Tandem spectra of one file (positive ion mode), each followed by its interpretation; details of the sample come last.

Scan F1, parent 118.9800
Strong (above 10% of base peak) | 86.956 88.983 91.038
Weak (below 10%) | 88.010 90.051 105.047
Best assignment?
Reads as inorganic or metal-containing ion. This scan alone may not settle the call. Retention time: 13.2 min.

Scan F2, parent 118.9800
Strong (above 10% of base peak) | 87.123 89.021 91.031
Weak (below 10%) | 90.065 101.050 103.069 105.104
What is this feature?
Reads as inorganic or metal-containing ion. This scan alone may not settle the call. Retention time: 13.2 min.

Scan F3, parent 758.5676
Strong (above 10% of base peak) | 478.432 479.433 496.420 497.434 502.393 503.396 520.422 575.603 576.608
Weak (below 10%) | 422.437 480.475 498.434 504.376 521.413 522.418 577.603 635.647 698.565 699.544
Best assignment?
Best ion formula, uncertain: C42H81NO8P+. This scan alone may not settle the call. Retention time: 13.2 min.

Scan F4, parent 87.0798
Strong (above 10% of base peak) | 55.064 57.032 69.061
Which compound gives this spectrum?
Ion formula C5H11O+; adduct and structure open. This scan alone may not settle the call. Some main peaks are unassigned, so the spectrum may be mixed. Retention time: 13.3 min.

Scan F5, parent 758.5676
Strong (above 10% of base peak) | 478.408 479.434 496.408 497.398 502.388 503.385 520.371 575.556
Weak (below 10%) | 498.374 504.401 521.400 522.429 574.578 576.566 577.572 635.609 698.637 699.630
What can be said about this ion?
Best ion formula, uncertain: C42H81NO8P+. This scan alone may not settle the call. Retention time: 13.2 min.

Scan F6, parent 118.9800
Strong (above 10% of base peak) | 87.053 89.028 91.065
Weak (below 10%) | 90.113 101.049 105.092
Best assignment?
Reads as inorganic or metal-containing ion. This scan alone may not settle the call. Retention time: 13.2 min.

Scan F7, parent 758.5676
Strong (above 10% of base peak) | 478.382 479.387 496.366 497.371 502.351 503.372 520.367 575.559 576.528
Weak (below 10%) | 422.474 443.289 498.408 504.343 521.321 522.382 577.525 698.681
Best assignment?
Best ion formula, uncertain: C42H81NO8P+. This scan alone may not settle the call. Retention time: 13.2 min.

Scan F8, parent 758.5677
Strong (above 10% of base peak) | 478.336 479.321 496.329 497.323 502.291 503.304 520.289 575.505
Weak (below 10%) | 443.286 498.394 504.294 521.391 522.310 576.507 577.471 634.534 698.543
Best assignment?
Best ion formula, uncertain: C42H81NO8P+. This scan alone may not settle the call. Retention time: 13.3 min.

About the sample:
Species: Homo sapiens
Acquired on: LTQ Orbitrap Velos (Thermo Scientific)
Study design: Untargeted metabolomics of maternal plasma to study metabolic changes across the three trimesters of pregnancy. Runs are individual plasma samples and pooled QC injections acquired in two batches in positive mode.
Sample metadata: material: maternal plasma
Project: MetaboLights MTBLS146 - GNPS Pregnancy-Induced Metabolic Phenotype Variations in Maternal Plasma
Keywords: Homo sapiens
